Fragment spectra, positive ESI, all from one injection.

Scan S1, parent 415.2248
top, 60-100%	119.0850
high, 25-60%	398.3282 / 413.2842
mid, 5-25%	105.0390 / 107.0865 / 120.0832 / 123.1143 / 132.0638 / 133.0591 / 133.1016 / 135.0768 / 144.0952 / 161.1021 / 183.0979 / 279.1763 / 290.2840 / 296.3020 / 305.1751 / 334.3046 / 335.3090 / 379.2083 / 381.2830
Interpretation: Low-mass fragments fit 132.0638 C5H10NO3+, 107.0865 C8H11+. Observed at 10.7 min.

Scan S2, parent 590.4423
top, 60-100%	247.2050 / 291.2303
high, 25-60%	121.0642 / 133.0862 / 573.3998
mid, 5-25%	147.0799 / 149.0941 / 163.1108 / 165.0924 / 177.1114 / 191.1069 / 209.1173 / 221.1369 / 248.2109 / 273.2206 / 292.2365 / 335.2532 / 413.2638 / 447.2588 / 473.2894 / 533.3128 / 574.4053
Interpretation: Formula candidates: C35H60NO6+ (83% of fragment height). Under C35H60NO6+: peaks explained: 291.2303 C19H31O2+, 273.2206 C19H29O+, 247.2050 C17H27O+, 209.1173 C12H17O3+, 191.1069 C12H15O2+, 165.0924 C10H13O2+, 163.1108 C11H15O+, 147.0799 C10H11O+, 121.0642 C8H9O+. Observed at 11.5 min.

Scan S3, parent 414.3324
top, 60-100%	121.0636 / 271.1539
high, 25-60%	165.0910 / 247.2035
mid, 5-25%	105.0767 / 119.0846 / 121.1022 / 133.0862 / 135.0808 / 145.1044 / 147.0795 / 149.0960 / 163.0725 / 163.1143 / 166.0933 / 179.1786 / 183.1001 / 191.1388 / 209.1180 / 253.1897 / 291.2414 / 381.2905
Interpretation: Low-mass fragments fit 121.1022 C9H13+. Formula candidates: C22H44N3O4+ (93% of fragment height). Observed at 11.6 min.

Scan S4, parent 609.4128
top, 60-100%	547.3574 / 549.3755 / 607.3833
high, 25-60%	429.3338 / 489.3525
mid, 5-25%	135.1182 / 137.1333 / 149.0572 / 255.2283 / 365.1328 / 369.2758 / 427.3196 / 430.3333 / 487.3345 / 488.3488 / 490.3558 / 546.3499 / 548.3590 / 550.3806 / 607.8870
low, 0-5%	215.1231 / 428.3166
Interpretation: Low-mass fragments fit 137.1333 C10H17+, 135.1182 C10H15+. Observed at 11.7 min.

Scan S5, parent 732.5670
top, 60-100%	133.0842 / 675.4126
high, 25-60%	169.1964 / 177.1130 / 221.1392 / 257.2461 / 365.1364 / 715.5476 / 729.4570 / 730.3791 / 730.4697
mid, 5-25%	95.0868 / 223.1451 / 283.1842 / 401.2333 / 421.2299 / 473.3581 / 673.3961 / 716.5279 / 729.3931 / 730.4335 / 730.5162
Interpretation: Low-mass fragments fit 169.1964 C12H25+, 95.0868 C7H11+. Observed at 11.8 min.

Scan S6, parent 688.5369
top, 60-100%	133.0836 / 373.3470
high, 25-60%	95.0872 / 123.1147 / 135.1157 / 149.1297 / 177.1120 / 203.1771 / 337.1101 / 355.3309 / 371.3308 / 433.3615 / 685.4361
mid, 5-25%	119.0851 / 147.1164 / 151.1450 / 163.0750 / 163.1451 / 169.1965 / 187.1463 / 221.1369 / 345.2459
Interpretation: Low-mass fragments fit 169.1965 C12H25+, 95.0872 C7H11+. Observed at 11.8 min.

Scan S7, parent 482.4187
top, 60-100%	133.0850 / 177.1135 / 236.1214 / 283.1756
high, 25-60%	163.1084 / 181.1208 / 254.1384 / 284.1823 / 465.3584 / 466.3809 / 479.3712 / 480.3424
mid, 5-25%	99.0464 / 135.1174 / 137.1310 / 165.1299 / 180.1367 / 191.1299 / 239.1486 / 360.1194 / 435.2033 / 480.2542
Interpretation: Low-mass fragments fit 135.1174 C10H15+. Formula candidates: C29H56NO4+ (56% of fragment height). Observed at 12.0 min.

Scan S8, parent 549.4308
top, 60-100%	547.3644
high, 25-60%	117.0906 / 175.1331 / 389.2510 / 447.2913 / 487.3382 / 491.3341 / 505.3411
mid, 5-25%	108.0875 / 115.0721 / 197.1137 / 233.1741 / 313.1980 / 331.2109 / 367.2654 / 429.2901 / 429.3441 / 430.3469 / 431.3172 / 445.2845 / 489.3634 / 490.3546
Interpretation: Losses from the precursor: C3H9N to 490.3546. Observed at 12.0 min.

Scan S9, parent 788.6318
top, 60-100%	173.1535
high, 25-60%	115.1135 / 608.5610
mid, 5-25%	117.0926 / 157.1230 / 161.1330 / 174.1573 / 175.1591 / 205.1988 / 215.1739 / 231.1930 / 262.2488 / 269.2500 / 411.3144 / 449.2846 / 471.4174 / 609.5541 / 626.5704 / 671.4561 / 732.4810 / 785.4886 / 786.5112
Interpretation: Low-mass fragments fit 117.0926 C6H13O2+, 115.1135 C7H15O+. Observed at 12.2 min.

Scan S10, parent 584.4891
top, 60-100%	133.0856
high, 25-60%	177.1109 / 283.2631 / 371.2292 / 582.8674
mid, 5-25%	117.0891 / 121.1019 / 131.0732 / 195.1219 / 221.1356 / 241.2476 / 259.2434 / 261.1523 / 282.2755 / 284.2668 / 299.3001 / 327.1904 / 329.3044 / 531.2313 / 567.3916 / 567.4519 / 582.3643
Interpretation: Ion formula probably C34H66NO6+. Confidence 0.61. Observed at 12.5 min.
Peak assignments: 329.3044 = C20H41O3+; 283.2631 = C18H35O2+; 259.2434 = C19H31+; 195.1219 = C8H19O5+; 121.1019 = C9H13+

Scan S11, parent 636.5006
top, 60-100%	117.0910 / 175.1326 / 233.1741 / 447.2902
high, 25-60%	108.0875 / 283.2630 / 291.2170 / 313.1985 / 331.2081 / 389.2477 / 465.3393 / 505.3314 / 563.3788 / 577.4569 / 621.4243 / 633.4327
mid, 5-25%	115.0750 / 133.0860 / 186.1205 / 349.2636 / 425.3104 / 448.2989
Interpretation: No confident match or formula. Observed at 12.8 min.

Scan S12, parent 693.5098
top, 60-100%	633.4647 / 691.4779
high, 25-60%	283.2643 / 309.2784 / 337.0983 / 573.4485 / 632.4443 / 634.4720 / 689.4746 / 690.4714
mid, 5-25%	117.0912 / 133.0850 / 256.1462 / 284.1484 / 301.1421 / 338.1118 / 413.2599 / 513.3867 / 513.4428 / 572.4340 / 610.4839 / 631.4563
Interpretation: Losses from the precursor: C6H12O6 to 513.4428. Observed at 13.0 min.

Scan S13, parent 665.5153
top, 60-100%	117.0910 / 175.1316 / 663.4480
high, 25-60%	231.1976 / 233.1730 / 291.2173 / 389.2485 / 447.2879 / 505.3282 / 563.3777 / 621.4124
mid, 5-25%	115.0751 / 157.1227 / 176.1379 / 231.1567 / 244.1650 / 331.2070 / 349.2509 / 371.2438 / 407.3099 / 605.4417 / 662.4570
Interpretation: No annotation. Observed at 13.0 min.

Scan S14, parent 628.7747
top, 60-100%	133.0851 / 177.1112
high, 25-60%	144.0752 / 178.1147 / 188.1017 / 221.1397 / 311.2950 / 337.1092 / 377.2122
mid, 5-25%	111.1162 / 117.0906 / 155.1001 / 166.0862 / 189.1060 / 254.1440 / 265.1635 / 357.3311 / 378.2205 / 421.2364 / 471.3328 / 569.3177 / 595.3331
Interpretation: Low-mass fragments fit 144.0752 C5H10N3O2+, 111.1162 C8H15+. Observed at 14.0 min.

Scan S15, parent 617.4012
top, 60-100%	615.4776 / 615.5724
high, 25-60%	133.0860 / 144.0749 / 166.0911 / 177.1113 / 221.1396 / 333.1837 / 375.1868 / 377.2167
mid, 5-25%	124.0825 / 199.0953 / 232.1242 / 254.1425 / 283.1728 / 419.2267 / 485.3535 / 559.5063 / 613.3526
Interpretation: Losses from the precursor: C5H8O4 to 485.3535. Low-mass fragments fit 144.0749 C5H10N3O2+. Observed at 14.0 min.

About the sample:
Species named by the depositors: Colostethus panamansis
Acquired on: maXis
Run details: setting: ventral skin; medium: R2A broth; extract: ethyl acetate
Dataset: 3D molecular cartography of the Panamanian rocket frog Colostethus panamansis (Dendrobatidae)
